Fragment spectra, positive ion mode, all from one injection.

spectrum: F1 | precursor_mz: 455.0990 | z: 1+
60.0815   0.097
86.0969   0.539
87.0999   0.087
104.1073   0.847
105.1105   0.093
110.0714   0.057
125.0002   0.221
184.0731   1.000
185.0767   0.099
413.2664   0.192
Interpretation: By mass alone: 104.1073 C5H14NO+, 86.0969 C5H12N+, 60.0815 C3H10N+. Commonly read as 104.1073 (choline), though other structures fit. No confident formula. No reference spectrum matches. Elutes at 3.8 min.

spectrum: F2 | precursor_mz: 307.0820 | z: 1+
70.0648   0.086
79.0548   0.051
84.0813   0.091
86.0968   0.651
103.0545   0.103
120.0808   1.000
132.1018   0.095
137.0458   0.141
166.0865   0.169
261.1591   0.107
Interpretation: Best ion formula, uncertain: C16H11N4O3+. This spectrum alone may not be enough to confirm it. Elutes at 3.8 min.

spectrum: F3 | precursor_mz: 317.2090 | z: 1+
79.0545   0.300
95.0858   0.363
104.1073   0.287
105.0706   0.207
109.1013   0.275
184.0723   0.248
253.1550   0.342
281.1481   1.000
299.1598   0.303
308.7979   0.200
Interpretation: By mass alone: 109.1013 C8H13+, 105.0706 C8H9+, 104.1073 C5H14NO+, 95.0858 C7H11+, 79.0545 C6H7+. Commonly read as 104.1073 (choline), though other structures fit. No confident formula. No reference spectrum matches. Elutes at 3.8 min.

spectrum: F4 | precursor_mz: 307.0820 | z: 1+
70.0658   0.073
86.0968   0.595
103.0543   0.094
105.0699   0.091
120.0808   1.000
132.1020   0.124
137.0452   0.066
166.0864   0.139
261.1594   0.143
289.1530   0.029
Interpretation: By mass alone: 103.0543 C8H7+, 86.0968 C5H12N+, 70.0658 C4H8N+. No confident formula. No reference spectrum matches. Elutes at 3.8 min.

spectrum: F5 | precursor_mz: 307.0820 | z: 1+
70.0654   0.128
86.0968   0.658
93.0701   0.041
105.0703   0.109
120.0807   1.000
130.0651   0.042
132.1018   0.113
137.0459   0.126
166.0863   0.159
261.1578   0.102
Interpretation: By mass alone: 105.0703 C8H9+, 86.0968 C5H12N+, 70.0654 C4H8N+. Commonly read as 86.0968 (leucine or isoleucine immonium), though other structures fit. No confident formula. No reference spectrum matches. Elutes at 3.9 min.

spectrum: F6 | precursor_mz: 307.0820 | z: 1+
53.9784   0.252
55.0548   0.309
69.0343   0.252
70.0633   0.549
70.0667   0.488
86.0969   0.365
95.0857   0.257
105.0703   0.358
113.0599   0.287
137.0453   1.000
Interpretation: By mass alone: 105.0703 C8H9+, 95.0857 C7H11+, 86.0969 C5H12N+, 70.0667 C4H8N+, 55.0548 C4H7+. Commonly read as 86.0969 (leucine or isoleucine immonium), 70.0667 (proline immonium), though other structures fit. No confident formula. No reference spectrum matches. Elutes at 4.0 min.

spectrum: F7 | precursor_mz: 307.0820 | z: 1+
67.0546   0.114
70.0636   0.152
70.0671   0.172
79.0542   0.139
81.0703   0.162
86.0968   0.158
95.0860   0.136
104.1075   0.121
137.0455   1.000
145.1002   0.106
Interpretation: By mass alone: 104.1075 C5H14NO+, 95.0860 C7H11+, 86.0968 C5H12N+, 81.0703 C6H9+, 79.0542 C6H7+, 67.0546 C5H7+. Commonly read as 86.0968 (leucine or isoleucine immonium), though other structures fit. No confident formula. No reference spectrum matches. Elutes at 3.9 min.

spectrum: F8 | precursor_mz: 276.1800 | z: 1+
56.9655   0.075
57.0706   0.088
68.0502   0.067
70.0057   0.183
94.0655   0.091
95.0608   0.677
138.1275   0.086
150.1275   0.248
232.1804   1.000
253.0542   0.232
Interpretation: By mass alone: 95.0608 C5H7N2+, 94.0655 C6H8N+, 68.0502 C4H6N+, 57.0706 C4H9+. No confident formula. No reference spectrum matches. Elutes at 3.9 min.

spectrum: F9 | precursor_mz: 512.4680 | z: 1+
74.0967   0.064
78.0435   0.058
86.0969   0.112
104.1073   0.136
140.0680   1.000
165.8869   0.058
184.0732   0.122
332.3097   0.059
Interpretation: By mass alone: 104.1073 C5H14NO+, 86.0969 C5H12N+, 74.0967 C4H12N+. No confident formula. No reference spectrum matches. Elutes at 3.8 min.

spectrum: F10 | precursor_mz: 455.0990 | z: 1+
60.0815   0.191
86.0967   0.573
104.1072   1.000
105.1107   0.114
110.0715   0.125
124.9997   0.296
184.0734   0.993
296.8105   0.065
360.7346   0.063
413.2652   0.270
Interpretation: By mass alone: 104.1072 C5H14NO+, 86.0967 C5H12N+, 60.0815 C3H10N+. Commonly read as 104.1072 (choline), though other structures fit. No confident formula. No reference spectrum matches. Elutes at 3.8 min.

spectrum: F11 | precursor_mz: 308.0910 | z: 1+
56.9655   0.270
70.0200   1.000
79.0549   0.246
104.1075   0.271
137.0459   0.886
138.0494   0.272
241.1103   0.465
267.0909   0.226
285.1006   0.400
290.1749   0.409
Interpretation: By mass alone: 104.1075 C5H14NO+, 79.0549 C6H7+. Commonly read as 104.1075 (choline), though other structures fit. No confident formula. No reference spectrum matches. Elutes at 3.9 min.

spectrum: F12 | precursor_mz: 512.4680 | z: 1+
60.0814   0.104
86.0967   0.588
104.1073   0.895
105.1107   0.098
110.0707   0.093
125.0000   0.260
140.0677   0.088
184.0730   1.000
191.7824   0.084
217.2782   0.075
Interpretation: By mass alone: 104.1073 C5H14NO+, 86.0967 C5H12N+, 60.0814 C3H10N+. Commonly read as 104.1073 (choline), though other structures fit. No confident formula. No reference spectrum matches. Elutes at 3.9 min.

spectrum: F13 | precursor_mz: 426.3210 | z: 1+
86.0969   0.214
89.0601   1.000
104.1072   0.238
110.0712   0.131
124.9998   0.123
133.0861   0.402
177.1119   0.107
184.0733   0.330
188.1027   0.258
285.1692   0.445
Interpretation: By mass alone: 104.1072 C5H14NO+, 89.0601 C4H9O2+, 86.0969 C5H12N+. Commonly read as 104.1072 (choline), 89.0601 (polyethylene glycol unit), though other structures fit. No confident formula. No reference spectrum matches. Elutes at 3.9 min.

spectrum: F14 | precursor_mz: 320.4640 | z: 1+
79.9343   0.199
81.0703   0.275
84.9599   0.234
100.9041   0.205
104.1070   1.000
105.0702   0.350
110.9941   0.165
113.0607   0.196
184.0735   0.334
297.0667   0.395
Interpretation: By mass alone: 105.0702 C8H9+, 104.1070 C5H14NO+, 81.0703 C6H9+. Commonly read as 104.1070 (choline), though other structures fit. No confident formula. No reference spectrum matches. Elutes at 3.9 min.

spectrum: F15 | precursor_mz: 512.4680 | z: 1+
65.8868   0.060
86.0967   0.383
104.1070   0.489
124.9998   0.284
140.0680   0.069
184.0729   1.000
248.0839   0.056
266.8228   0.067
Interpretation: By mass alone: 104.1070 C5H14NO+, 86.0967 C5H12N+. Commonly read as 104.1070 (choline), though other structures fit. No confident formula. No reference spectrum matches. Elutes at 3.9 min.

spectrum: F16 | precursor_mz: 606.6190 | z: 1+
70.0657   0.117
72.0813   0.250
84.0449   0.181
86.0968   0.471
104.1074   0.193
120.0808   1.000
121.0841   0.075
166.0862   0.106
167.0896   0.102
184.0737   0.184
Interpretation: Best ion formula, uncertain: C40H80NO2+. This spectrum alone may not be enough to confirm it. Elutes at 3.8 min.
Ranked candidates for C40H79NO2 [M+H]+: N-[(E,2S,3R)-3-hydroxyoctadec-4-en-2-yl]docosanamide, CCCCCCCCCCCCCC=CC(O)C(C)NC(=O)CCCCCCCCCCCCCCCCCCCCC: 0.15 | none of these: 0.85
Assigned peaks: 70.0657 C4H8N+ | 72.0813 C4H10N+ | 84.0449 C4H6NO+ | 86.0968 C5H12N+ | 104.1074 C5H14NO+ | 120.0808 C8H10N+

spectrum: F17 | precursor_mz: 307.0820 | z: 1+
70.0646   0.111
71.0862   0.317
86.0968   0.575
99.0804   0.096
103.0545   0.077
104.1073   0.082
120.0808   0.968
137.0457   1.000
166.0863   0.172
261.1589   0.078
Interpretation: Best ion formula, uncertain: C16H11N4O3+. This spectrum alone may not be enough to confirm it. Elutes at 3.8 min.

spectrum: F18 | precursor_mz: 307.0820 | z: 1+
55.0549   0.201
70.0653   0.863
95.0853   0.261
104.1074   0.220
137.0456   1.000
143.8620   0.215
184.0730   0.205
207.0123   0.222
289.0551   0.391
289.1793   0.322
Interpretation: By mass alone: 104.1074 C5H14NO+, 70.0653 C4H8N+, 55.0549 C4H7+. Commonly read as 104.1074 (choline), 70.0653 (proline immonium), though other structures fit. No confident formula. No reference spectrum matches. Elutes at 4.0 min.

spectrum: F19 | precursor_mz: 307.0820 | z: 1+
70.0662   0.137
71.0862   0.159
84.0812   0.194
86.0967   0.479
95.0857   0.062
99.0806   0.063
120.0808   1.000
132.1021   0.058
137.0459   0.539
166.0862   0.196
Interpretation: By mass alone: 95.0857 C7H11+, 86.0967 C5H12N+, 84.0812 C5H10N+, 71.0862 C5H11+, 70.0662 C4H8N+. Commonly read as 84.0812 (lysine or pipecolate immonium), though other structures fit. No confident formula. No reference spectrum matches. Elutes at 3.8 min.

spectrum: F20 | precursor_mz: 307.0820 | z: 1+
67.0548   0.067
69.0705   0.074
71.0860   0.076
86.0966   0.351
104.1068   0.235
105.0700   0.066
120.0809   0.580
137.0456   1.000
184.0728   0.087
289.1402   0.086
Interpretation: By mass alone: 120.0809 C8H10N+, 105.0700 C8H9+, 104.1068 C5H14NO+, 86.0966 C5H12N+, 71.0860 C5H11+, 69.0705 C5H9+, 67.0548 C5H7+. Commonly read as 120.0809 (phenylalanine immonium), 104.1068 (choline), though other structures fit. No confident formula. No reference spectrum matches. Elutes at 3.9 min.

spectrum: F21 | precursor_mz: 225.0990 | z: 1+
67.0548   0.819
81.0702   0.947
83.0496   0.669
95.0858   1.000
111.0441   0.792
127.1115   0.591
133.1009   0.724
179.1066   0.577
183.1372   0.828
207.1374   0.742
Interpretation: By mass alone: 95.0858 C7H11+, 81.0702 C6H9+, 67.0548 C5H7+. No confident formula. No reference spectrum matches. Elutes at 4.0 min.

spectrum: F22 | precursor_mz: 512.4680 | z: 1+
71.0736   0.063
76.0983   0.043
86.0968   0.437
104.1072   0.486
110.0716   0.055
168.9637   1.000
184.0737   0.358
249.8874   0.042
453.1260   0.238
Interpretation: By mass alone: 104.1072 C5H14NO+, 86.0968 C5H12N+. Commonly read as 104.1072 (choline), though other structures fit. No confident formula. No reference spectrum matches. Elutes at 3.9 min.

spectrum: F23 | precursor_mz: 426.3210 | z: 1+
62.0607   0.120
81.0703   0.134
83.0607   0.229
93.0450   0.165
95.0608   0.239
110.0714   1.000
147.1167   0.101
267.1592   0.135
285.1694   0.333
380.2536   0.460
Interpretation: By mass alone: 95.0608 C5H7N2+, 83.0607 C4H7N2+, 81.0703 C6H9+, 62.0607 C2H8NO+. No confident formula. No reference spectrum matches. Elutes at 4.0 min.

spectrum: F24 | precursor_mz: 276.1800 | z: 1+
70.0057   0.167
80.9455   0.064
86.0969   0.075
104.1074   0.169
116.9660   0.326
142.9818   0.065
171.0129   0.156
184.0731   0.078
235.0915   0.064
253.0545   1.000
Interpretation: By mass alone: 104.1074 C5H14NO+, 86.0969 C5H12N+. Commonly read as 104.1074 (choline), though other structures fit. No confident formula. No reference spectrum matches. Elutes at 3.8 min.

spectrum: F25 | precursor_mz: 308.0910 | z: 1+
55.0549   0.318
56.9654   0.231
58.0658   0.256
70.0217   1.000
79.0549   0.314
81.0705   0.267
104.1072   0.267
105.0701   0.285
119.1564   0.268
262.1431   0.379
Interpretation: By mass alone: 105.0701 C8H9+, 104.1072 C5H14NO+, 81.0705 C6H9+, 79.0549 C6H7+, 58.0658 C3H8N+, 55.0549 C4H7+. Commonly read as 104.1072 (choline), though other structures fit. No confident formula. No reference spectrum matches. Elutes at 4.0 min.

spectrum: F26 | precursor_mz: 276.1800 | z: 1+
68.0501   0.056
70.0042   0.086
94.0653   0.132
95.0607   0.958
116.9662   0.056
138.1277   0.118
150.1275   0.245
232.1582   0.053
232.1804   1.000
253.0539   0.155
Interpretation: By mass alone: 95.0607 C5H7N2+, 94.0653 C6H8N+, 68.0501 C4H6N+. No confident formula. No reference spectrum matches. Elutes at 3.9 min.

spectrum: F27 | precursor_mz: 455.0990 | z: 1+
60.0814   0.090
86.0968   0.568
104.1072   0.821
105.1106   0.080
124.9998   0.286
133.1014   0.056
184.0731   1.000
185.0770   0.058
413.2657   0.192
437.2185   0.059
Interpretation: By mass alone: 133.1014 C10H13+, 104.1072 C5H14NO+, 86.0968 C5H12N+, 60.0814 C3H10N+. Commonly read as 104.1072 (choline), though other structures fit. No confident formula. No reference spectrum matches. Elutes at 3.8 min.

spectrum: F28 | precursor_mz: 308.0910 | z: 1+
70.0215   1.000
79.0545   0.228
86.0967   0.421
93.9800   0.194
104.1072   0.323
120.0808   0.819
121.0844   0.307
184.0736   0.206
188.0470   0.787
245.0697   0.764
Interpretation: By mass alone: 120.0808 C8H10N+, 104.1072 C5H14NO+, 86.0967 C5H12N+, 79.0545 C6H7+. Commonly read as 120.0808 (phenylalanine immonium), 104.1072 (choline), though other structures fit. No confident formula. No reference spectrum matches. Elutes at 3.9 min.

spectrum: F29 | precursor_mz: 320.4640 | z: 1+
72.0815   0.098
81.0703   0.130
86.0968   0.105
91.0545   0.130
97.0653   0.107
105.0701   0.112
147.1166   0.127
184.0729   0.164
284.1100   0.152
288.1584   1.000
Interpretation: By mass alone: 105.0701 C8H9+, 91.0545 C7H7+, 86.0968 C5H12N+, 81.0703 C6H9+, 72.0815 C4H10N+. No confident formula. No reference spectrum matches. Elutes at 3.8 min.

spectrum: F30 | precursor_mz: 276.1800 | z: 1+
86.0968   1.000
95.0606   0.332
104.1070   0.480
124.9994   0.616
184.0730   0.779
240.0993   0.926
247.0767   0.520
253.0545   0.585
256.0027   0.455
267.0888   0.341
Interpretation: By mass alone: 104.1070 C5H14NO+, 95.0606 C5H7N2+, 86.0968 C5H12N+. Commonly read as 104.1070 (choline), though other structures fit. No confident formula. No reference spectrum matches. Elutes at 3.9 min.

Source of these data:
Sample origin: Papio
Acquired on: Q Exactive
Preparation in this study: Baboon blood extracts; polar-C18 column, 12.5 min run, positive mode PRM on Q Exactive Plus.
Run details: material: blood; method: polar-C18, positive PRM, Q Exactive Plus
Dataset: Massive UTEP BB Pos PRM 04192019
